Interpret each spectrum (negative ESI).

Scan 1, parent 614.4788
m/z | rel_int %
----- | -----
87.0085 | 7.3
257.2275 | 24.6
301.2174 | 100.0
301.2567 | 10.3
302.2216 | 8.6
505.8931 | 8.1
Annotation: Ranked ion formulas (unconfirmed): C38H64NO5-, score 0.82. Under C38H64NO5-: peaks explained: 301.2174 C20H29O2-, 257.2275 C19H29-, 87.0085 C3H3O3-. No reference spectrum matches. RT = 216 s Collision energy 30.

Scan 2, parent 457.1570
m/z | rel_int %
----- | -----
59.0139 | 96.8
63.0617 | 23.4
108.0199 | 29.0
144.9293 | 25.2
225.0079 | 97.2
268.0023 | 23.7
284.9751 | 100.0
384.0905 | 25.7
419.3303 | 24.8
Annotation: No formula scored well. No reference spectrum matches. The spectrum may be mixed. RT = 205 s Collision energy 30.

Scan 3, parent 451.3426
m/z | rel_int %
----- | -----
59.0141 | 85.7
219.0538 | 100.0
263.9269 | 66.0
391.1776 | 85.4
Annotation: Tentative composition C27H47O5-. Another ion of the same compound would help confirm this. RT = 219 s Collision energy 30.

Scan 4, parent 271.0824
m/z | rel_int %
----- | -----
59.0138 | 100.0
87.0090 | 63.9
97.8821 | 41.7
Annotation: Tentative composition C12H15O7-. The spectrum may be mixed. RT = 258 s Collision energy 30.
Annotated peaks: 87.0090: C3H3O3- | 59.0138: C2H3O2-

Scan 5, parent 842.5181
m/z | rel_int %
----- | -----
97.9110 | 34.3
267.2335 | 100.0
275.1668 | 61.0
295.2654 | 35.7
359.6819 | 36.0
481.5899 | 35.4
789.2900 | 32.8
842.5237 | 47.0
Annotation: Tentative composition C44H77NO12P-. RT = 317 s Collision energy 30.

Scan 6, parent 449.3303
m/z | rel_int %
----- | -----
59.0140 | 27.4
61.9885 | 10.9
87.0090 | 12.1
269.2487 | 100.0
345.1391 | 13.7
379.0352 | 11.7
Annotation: Ranked ion formulas (unconfirmed): C24H49O5S-, score 0.23. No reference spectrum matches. The spectrum may be mixed. RT = 320 s Collision energy 30.

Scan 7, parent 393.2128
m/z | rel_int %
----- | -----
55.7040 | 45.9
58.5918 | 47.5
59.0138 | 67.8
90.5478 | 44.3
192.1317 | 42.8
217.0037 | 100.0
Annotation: Composition C18H33O9-; not identified further. Another ion of the same compound would help confirm this. Much of the strong signal is not assigned to this ion. The spectrum may be mixed. RT = 77 s Collision energy 30.

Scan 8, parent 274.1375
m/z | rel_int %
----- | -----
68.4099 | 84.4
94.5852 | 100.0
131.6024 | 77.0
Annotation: Tentative composition C13H21O6-. The selected precursor is its M+1 isotope peak. The spectrum may be mixed. RT = 161 s Collision energy 30.

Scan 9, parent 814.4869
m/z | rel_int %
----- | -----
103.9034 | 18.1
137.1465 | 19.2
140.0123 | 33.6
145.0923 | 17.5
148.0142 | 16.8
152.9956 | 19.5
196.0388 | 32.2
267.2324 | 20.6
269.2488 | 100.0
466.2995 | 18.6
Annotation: Tentatively the lipid PE 36:5;O2 (C41H72NO10P, [M+HCOO]-). RT = 266 s Collision energy 30.
Annotated peaks: 269.2488: C17H33O2- | 267.2324: C17H31O2- | 196.0388: C5H11NO5P- | 152.9956: C3H6O5P- | 140.0123: C2H7NO4P-

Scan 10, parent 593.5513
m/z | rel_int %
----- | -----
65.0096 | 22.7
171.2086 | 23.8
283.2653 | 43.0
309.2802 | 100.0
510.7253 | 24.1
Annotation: Composition C38H73O4-; not identified further. RT = 380 s Collision energy 30.

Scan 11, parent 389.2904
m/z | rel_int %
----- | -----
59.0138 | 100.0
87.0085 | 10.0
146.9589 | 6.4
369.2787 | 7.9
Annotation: Composition C21H41O6-; not identified further. This scan alone may not settle the call. The spectrum may be mixed. RT = 217 s Collision energy 30.
Annotated peaks: 87.0085: C3H3O3- | 59.0138: C2H3O2-

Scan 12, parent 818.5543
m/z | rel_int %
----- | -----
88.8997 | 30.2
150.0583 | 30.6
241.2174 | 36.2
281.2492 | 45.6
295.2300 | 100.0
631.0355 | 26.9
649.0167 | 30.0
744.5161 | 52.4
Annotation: Tentative composition C43H81NO11P-. RT = 374 s Collision energy 30.
Annotated peaks: 295.2300: C21H29N-• | 281.2492: C18H33O2- | 241.2174: C15H29O2-

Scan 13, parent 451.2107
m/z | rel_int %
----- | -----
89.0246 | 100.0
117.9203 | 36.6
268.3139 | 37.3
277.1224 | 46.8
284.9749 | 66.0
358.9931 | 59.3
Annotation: Tentative composition C21H36ClO8-. Another ion of the same compound would help confirm this. Much of the strong signal is not assigned to this ion. The spectrum may be mixed. RT = 52 s Collision energy 30.

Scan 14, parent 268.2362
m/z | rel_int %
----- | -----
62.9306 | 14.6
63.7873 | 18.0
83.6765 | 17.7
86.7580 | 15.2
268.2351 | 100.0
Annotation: Tentative composition C17H31O2-. The selected precursor is its M+1 isotope peak. RT = 237 s Collision energy 30.

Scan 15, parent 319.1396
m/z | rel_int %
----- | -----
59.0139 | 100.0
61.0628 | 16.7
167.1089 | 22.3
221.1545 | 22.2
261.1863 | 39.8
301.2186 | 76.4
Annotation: Tentative composition C14H23O8-. This scan alone may not settle the call. The spectrum may be mixed. RT = 106 s Collision energy 30.

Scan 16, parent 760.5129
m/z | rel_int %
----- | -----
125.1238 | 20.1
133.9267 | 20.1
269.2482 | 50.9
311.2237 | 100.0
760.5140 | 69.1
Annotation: Tentative composition C40H75NO10P-. RT = 322 s Collision energy 30.
Annotated peaks: 760.5140: C40H75NO10P- precursor | 311.2237: C18H31O4- | 269.2482: C17H33O2-

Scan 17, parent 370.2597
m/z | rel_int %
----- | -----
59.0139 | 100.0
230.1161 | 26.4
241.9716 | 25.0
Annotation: Tentative composition C20H36NO5-. RT = 203 s Collision energy 30.
Annotated peaks: 59.0139: C2H3O2-

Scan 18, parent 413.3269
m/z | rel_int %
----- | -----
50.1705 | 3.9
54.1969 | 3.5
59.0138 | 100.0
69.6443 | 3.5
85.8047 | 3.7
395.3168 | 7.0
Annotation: Composition C24H45O5-; not identified further. The spectrum may be mixed. RT = 227 s Collision energy 30.
Annotated peaks: 395.3168: C24H43O4- | 59.0138: C2H3O2-

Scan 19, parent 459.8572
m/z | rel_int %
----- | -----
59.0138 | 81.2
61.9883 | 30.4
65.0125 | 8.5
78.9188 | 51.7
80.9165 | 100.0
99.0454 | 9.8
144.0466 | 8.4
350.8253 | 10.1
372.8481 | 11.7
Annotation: Reads as salt cluster ion (C2H7N3O14P2NaK2-). The spectrum may be mixed. RT = 179 s Collision energy 30.

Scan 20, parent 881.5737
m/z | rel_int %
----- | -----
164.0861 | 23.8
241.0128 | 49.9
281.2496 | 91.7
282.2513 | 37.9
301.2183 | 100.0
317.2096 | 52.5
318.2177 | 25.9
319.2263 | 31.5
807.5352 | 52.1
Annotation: Composition C48H83NO11P-; not identified further. The selected precursor is its M+1 isotope peak. RT = 374 s Collision energy 30.

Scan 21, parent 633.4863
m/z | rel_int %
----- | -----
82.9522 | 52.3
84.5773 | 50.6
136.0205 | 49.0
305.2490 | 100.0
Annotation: Tentative composition C40H66NaO4-. Another ion of the same compound would help confirm this. Much of the strong signal is not assigned to this ion. RT = 273 s Collision energy 30.

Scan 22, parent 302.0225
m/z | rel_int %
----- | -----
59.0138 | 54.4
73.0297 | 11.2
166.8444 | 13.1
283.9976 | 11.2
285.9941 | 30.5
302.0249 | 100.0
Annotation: No formula scored well. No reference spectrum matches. RT = 53 s Collision energy 30.

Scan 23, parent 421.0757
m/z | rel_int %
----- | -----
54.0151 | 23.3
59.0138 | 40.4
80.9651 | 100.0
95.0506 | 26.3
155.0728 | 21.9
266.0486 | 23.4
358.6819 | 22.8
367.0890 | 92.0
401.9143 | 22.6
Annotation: Ranked ion formulas (unconfirmed): C14H26ClO8S2-, score 0.27. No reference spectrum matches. The spectrum may be mixed. RT = 81 s Collision energy 30.

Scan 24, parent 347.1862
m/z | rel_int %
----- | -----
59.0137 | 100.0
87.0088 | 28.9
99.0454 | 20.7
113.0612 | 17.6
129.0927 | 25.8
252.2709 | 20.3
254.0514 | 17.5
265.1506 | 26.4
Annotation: Tentative composition C20H27O5-. The spectrum may be mixed. RT = 59 s Collision energy 30.
Annotated peaks: 129.0927: C7H13O2- | 113.0612: C6H9O2- | 99.0454: C5H7O2- | 87.0088: C3H3O3- | 59.0137: C2H3O2-

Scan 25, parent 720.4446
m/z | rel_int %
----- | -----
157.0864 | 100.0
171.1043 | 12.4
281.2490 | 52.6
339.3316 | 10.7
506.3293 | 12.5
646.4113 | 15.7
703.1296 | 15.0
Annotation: Tentatively the lipid PC 26:2;O (C34H64NO9P, [M+CH3COO]-). RT = 226 s Collision energy 30.
Annotated peaks: 281.2490: C18H33O2- | 157.0864: C8H13O3-

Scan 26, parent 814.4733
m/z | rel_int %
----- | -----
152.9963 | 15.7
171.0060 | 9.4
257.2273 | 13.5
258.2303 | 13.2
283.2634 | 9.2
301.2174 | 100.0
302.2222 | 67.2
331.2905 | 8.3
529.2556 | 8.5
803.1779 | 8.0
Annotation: Tentative composition C46H70O10P-. RT = 336 s Collision energy 30.

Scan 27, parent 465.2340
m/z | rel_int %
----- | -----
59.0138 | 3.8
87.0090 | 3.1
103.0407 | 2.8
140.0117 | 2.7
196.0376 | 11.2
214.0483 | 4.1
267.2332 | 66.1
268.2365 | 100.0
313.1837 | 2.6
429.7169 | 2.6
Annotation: Tentative composition C21H37O11-. Another ion of the same compound would help confirm this. Much of the strong signal is not assigned to this ion. The spectrum may be mixed. RT = 180 s Collision energy 30.

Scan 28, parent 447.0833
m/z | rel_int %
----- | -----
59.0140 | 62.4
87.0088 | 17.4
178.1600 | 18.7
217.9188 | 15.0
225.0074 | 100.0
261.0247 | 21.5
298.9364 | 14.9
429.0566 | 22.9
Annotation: No formula scored well. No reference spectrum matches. The spectrum may be mixed. RT = 95 s Collision energy 30.

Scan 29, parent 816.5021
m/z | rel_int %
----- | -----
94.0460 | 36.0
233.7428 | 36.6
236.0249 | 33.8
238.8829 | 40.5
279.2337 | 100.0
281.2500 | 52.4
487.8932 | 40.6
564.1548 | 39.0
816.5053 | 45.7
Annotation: Tentative composition C42H75NO12P-. RT = 296 s Collision energy 30.

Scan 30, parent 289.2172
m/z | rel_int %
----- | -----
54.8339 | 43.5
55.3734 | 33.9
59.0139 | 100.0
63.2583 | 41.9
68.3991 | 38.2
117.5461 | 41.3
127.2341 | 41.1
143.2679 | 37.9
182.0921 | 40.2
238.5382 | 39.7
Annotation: Tentative composition C19H29O2-. This scan alone may not settle the call. Much of the strong signal is not assigned to this ion. RT = 225 s Collision energy 30.

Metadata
Source: Caenorhabditis elegans
Mass spectrometer: Thermo Orbitrap ID-X Tribrid
Preparation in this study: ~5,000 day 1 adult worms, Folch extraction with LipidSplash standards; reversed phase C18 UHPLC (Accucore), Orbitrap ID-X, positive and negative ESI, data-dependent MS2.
Sample: method: negative mode lipidomics, C18; time: day 1 adult; genotype: wild type; material: whole worms (day 1 adults); medium: NGM plates with OP50, 51 mM NaCl
Dataset: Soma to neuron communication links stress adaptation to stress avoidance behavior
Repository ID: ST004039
